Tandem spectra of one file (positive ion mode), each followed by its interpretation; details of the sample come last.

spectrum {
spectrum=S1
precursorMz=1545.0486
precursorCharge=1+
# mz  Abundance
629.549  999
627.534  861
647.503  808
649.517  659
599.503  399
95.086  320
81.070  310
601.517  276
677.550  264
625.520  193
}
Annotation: Ion formula probably C87H152NO17P2+. Much of the strong signal is not assigned to this ion. It comes off at 15.8 min. CE 25.

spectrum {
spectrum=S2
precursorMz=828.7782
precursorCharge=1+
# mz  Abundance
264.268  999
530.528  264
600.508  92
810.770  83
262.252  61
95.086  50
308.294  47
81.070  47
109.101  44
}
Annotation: Ion formula probably C54H102NO4+. It comes off at 15.8 min. CE 25.

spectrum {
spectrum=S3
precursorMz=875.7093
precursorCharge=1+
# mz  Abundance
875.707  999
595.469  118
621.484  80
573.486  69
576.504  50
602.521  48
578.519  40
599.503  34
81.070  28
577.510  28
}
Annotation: Ion formula probably C55H96NaO6+. It comes off at 15.9 min. CE 25.
Peak formulas, by exact mass: 81.070 = C6H9+; 595.469 = C37H64NaO4+; 621.484 = C39H66NaO4+; 875.707 = C55H96NaO6+ (precursor)

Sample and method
Organism: Mus musculus
Mass spectrometer: Thermo Q Exactive Plus Orbitrap
Time: 3 h NAC
Genotype: wild type
Treatment: 24 h fasting then N-acetylcysteine
Method: positive mode, reversed phase C18
Material: liver
This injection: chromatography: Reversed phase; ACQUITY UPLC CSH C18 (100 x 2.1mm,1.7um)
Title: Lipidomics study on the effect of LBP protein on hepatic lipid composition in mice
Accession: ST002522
